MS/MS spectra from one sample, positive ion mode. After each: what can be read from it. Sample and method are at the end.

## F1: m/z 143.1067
strong (>30%): 71.0499 [C4H7O+] 85.0655 [C5H9O+] 107.0860 [C8H11+] 128.0622
medium (5-30%): 55.0551 [C4H7+] 57.0707 [C4H9+] 67.0550 [C5H7+] 69.0341 [C4H5O+] 73.0656 [C4H9O+] 83.0498 [C5H7O+] 83.0862 [C6H11+] 97.1017 [C7H13+] 115.0545 125.0966 [C8H13O+]
ID: Ion C8H15O2+, likely [M+H]+ of C8H14O2; structure open. Energy setting: 27.5.

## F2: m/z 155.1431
strong (>30%): 57.0708 [C4H9+]
medium (5-30%): 71.0864 [C5H11+] 72.9378 85.0655 [C5H9O+] 132.9583 150.9690 155.1431 [precursor]
weak (<5%): 69.0707 [C5H9+]
ID: Ion C10H19O+, likely [M+H]+ of C10H18O; structure open. Energy setting: 27.5.

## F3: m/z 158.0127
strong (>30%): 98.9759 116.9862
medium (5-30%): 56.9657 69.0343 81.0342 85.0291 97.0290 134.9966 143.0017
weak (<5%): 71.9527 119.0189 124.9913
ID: Reads as inorganic or metal-containing ion. Energy setting: 27.5.

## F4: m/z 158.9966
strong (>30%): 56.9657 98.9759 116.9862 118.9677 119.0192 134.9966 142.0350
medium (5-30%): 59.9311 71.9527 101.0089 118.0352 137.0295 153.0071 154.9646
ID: Likely calcium adduct ion: CaC4H7O4+. Energy setting: 27.5.

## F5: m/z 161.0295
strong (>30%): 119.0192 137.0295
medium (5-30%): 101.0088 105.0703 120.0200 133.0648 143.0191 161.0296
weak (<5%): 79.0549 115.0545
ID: Likely magnesium adduct ion: MgC4H9O5+. Energy setting: 27.5.

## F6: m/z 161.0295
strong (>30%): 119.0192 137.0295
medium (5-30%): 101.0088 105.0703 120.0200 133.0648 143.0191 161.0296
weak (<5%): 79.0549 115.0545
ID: Likely magnesium adduct ion: MgC4H9O5+. Energy setting: 27.5.

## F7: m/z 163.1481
strong (>30%): 79.0549 [C6H7+] 89.0391 93.0704 [C7H9+] 107.0859 [C8H11+] 117.0338 121.1014 [C9H13+] 135.0441 145.0284 163.1482 [precursor]
medium (5-30%): 69.0707 [C5H9+] 91.0548 [C7H7+] 105.0702 [C8H9+] 135.1169 [C10H15+] 136.0758
ID: The ion is C12H19+. Energy setting: 27.5.

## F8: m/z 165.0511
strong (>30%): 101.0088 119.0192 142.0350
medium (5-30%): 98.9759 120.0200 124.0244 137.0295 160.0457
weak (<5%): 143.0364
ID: Likely magnesium adduct ion: MgC6H9N2O2+. Energy setting: 27.5.

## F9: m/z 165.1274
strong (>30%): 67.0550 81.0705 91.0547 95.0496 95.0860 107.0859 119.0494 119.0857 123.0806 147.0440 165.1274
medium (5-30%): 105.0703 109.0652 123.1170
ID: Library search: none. No formula scored well. Mass differences fit C2H2O to 123.1170, C3H6 to 123.0806, C2H6O to 119.0857, C4H8 to 109.0652. By mass alone: 123.1170 C9H15+, 123.0806 C8H11O+, 119.0857 C9H11+, 109.0652 C7H9O+, 107.0859 C8H11+, 105.0703 C8H9+, 95.0860 C7H11+, 95.0496 C6H7O+, 91.0547 C7H7+, 81.0705 C6H9+. Commonly read as 91.0547 (benzyl or tropylium), though other structures fit. Energy setting: 27.5.

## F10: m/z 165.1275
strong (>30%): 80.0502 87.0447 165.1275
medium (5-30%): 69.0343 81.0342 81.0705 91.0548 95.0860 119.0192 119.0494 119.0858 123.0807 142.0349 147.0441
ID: The ion is C11H17O+. Some main peaks are unassigned, so the spectrum may be mixed. Energy setting: 27.5.

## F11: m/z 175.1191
strong (>30%): 60.0565 70.0659 [C4H8N+]
medium (5-30%): 56.9656 116.0709 [C5H10NO2+ (*CCCC(N)C(=O)O)] 119.0192 130.0976 [C5H12N3O+] 133.0346 158.0927 [C6H12N3O2+] 175.1191 [precursor]
weak (<5%): 72.0816 [C4H10N+] 98.9758 98.9847 101.0089 112.0873 [C5H10N3+]
ID: [M+H]+ of C6H14N4O2, probably Arginine, NC(N)=NCCCC(N)C(=O)O. Class: Carboxylic acids and derivatives. Energy setting: 27.5.
Candidates for C6H14N4O2 [M+H]+, with the chance of each: Arginine, NC(N)=NCCCC(N)C(=O)O, p=85%; not listed, p=15%

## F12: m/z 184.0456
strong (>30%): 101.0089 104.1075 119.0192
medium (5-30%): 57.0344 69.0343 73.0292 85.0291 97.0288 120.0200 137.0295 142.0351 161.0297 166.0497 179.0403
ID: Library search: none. No formula scored well. Mass differences fit C2H2O to 142.0351. Energy setting: 27.5.

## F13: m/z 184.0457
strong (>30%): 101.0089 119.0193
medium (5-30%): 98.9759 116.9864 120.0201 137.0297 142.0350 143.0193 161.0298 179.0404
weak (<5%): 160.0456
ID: Likely magnesium adduct ion: MgC6H10NO4+. Energy setting: 27.5.

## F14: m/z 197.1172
strong (>30%): 71.0136 [C3H3O2+] 155.1067 [C9H15O2+]
medium (5-30%): 55.0551 [C4H7+] 67.0550 [C5H7+] 69.0707 [C5H9+] 81.0706 [C6H9+] 83.0862 [C6H11+] 85.1018 [C6H13+] 91.0548 [C7H7+] 95.0861 [C7H11+] 107.0860 [C8H11+] 109.1016 [C8H13+] 137.1327 197.1179 [precursor]
ID: Ion C11H17O3+, likely [M+H]+ of C11H16O3; structure open. Energy setting: 27.5.

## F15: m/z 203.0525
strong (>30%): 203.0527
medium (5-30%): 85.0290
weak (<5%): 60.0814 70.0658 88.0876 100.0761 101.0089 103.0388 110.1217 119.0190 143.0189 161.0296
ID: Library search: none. No formula scored well. By mass alone: 103.0388 C4H7O3+. Energy setting: 27.5.

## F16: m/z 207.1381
strong (>30%): 105.0703 [C8H9+] 107.0860 [C8H11+] 119.0858 [C9H11+] 147.1169 [C11H15+] 159.1170 [C12H15+] 161.1326 [C12H17+] 189.1275 [C13H17O+] 207.1381 [precursor]
medium (5-30%): 55.0551 [C4H7+] 91.0549 [C7H7+] 121.0651 [C8H9O+] 133.1014 [C10H13+] 147.0805 [C10H11O+] 156.0936 [C12H12+•]
ID: Ion formula probably C13H19O2+. This spectrum alone may not be enough to confirm it. Energy setting: 27.5.

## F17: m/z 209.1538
strong (>30%): 80.0502 85.0291 [C4H5O2+] 86.0608 93.0704 [C7H9+] 105.0703 [C8H9+] 107.0860 [C8H11+] 130.0501 131.0857 [C10H11+] 163.1482 [C12H19+] 173.1327 [C13H17+] 191.1432 [C13H19O+] 209.1538 [precursor]
medium (5-30%): 121.1015 [C9H13+] 133.1013 [C10H13+]
ID: Ion C13H21O2+, likely [M+H]+ of C13H20O2; structure open. Energy setting: 27.5.

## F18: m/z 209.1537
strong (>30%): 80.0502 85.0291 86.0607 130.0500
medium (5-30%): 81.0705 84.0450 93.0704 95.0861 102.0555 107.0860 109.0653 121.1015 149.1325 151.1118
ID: Ion C13H21O2+, likely [M+H]+ of C13H20O2; structure open. Some main peaks are unassigned, so the spectrum may be mixed. Energy setting: 27.5.

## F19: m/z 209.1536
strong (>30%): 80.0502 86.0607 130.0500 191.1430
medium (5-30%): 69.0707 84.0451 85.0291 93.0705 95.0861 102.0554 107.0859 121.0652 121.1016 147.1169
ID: Ion C13H21O2+, likely [M+H]+ of C13H20O2; structure open. Some main peaks are unassigned, so the spectrum may be mixed. Energy setting: 27.5.

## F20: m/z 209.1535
strong (>30%): 80.0501 83.0498 [C5H7O+] 85.0290 [C4H5O2+] 86.0607 95.0496 [C6H7O+] 130.0500
medium (5-30%): 55.0551 [C4H7+] 84.0450 93.0704 [C7H9+] 107.0859 [C8H11+] 109.0651 [C7H9O+] 153.0911 [C9H13O2+] 167.1430 [C11H19O+] 209.1538 [precursor]
ID: Ion C13H21O2+, likely [M+H]+ of C13H20O2; structure open. Energy setting: 27.5.

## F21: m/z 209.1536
strong (>30%): 130.0500 165.1275 [C11H17O+] 209.1536 [precursor]
medium (5-30%): 69.0343 [C4H5O+] 80.0502 81.0342 [C5H5O+] 81.0706 [C6H9+] 85.0290 [C4H5O2+] 86.0607 95.0861 [C7H11+] 107.0860 [C8H11+] 109.0651 [C7H9O+] 121.1014 [C9H13+] 123.0807 [C8H11O+]
ID: Ion C13H21O2+, likely [M+H]+ of C13H20O2; structure open. Energy setting: 27.5.

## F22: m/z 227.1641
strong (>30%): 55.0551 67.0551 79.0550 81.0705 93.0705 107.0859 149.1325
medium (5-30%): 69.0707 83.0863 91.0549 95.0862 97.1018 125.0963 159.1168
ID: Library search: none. No formula scored well. By mass alone: 149.1325 C11H17+, 125.0963 C8H13O+, 107.0859 C8H11+, 97.1018 C7H13+, 95.0862 C7H11+, 93.0705 C7H9+, 83.0863 C6H11+, 81.0705 C6H9+, 79.0550 C6H7+. Energy setting: 27.5.

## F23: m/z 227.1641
strong (>30%): 55.0551 [C4H7+] 67.0551 [C5H7+] 79.0549 [C6H7+] 81.0706 [C6H9+] 93.0704 [C7H9+] 95.0860 [C7H11+] 107.0860 [C8H11+] 149.1326 [C11H17+]
medium (5-30%): 69.0706 [C5H9+] 83.0861 [C6H11+] 91.0547 [C7H7+] 97.1017 [C7H13+] 117.0702 [C9H9+] 159.1169 [C12H15+]
ID: Ion C13H23O3+, likely [M+H]+ of C13H22O3; structure open. Class: Fatty Acyls. Energy setting: 27.5.

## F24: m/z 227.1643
strong (>30%): 55.0551 [C4H7+] 67.0551 [C5H7+] 79.0550 [C6H7+] 81.0706 [C6H9+] 91.0548 [C7H7+] 93.0705 [C7H9+] 95.0862 [C7H11+] 107.0860 [C8H11+] 149.1326 [C11H17+]
medium (5-30%): 69.0707 [C5H9+] 83.0860 [C6H11+] 97.0649 [C6H9O+] 121.1018 [C9H13+] 159.1170 [C12H15+]
ID: Ion C13H23O3+, likely [M+H]+ of C13H22O3; structure open. Class: Fatty Acyls. Energy setting: 27.5.

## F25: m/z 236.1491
strong (>30%): 236.1491 [precursor]
medium (5-30%): 57.0344 [C3H5O+] 58.0660 [C3H8N+] 59.0738 60.0816 [C3H10N+ protonated trimethylamine] 87.0447 [C4H7O2+]
weak (<5%): 73.0291 [C3H5O2+] 75.0448 [C3H7O2+] 85.0291 [C4H5O2+] 105.0552 [C4H9O3+ (*COCC(O)CO)] 131.0704 [C6H11O3+] 144.1019 [C7H14NO2+ (*CCC(C(=O)[O-])[N+](C)(C)C)]
ID: [M+H]+ of C10H21NO5, probably C[N+](C)(C)C(CCOCC(O)CO)C(=O)[O-]. Class: Carboxylic acids and derivatives. Energy setting: 27.5.
Candidates for C10H21NO5 [M+H]+, with the chance of each: C[N+](C)(C)C(CCOCC(O)CO)C(=O)[O-], p=76%; not listed, p=24%

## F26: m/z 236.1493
strong (>30%): 236.1493 [precursor]
medium (5-30%): 57.0344 [C3H5O+] 58.0660 [C3H8N+] 59.0738 60.0817 [C3H10N+ protonated trimethylamine] 87.0447 [C4H7O2+]
weak (<5%): 75.0448 [C3H7O2+] 85.0290 [C4H5O2+] 105.0552 [C4H9O3+ (*COCC(O)CO)] 131.0706 [C6H11O3+] 144.1019 [C7H14NO2+ (*CCC(C(=O)[O-])[N+](C)(C)C)]
ID: [M+H]+ of C10H21NO5, probably C[N+](C)(C)C(CCOCC(O)CO)C(=O)[O-]. Class: Carboxylic acids and derivatives. Energy setting: 27.5.
Candidates for C10H21NO5 [M+H]+, with the chance of each: C[N+](C)(C)C(CCOCC(O)CO)C(=O)[O-], p=76%; not listed, p=24%

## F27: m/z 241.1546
strong (>30%): 241.1546 [precursor]
medium (5-30%): 58.0660 [C3H8N+] 80.0502 [C5H6N+] 84.0814 [C5H10N+] 97.0289 [C5H5O2+] 196.0969 [C10H14NO3+]
weak (<5%): 69.0343 [C4H5O+] 70.0659 [C4H8N+] 81.0342 [C5H5O+] 84.0451 [C4H6NO+] 85.0291 [C4H5O2+] 128.1072 [C7H14NO+] 152.0498 221.0507
ID: Ion formula probably C12H21N2O3+. Energy setting: 27.5.

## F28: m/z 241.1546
strong (>30%): 241.1546 [precursor]
medium (5-30%): 58.0660 [C3H8N+] 80.0502 [C5H6N+] 84.0814 [C5H10N+] 97.0289 [C5H5O2+] 196.0969 [C10H14NO3+]
weak (<5%): 69.0343 [C4H5O+] 70.0659 [C4H8N+] 81.0342 [C5H5O+] 84.0451 [C4H6NO+] 85.0291 [C4H5O2+] 128.1072 [C7H14NO+] 152.0498 221.0507
ID: Ion formula probably C12H21N2O3+. Energy setting: 27.5.

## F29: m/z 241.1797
strong (>30%): 71.0499 [C4H7O+] 81.0705 [C6H9+]
medium (5-30%): 67.0550 [C5H7+] 79.0549 [C6H7+] 91.0548 [C7H7+] 93.0704 [C7H9+] 95.0860 [C7H11+] 107.0858 [C8H11+] 117.0701 [C9H9+] 131.0857 [C10H11+] 133.1013 135.1169 [C10H15+] 149.1328 [C11H17+] 159.1168 [C12H15+]
ID: Ion C14H25O3+, likely [M+H]+ of C14H24O3; structure open. Energy setting: 27.5.
Candidates for C14H24O3 [M+H]+, with the chance of each: methyl 12-methoxydodeca-9,11-dienoate, COC=CC=CCCCCCCCC(=O)OC, p=21%; not listed, p=79%

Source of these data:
Species named by the depositors: Lygodium japonicum
Mass spectrometer: Q Exactive
Study: Reference metabolome of Lygodium japonicum, several tissues, redundant spectra removed
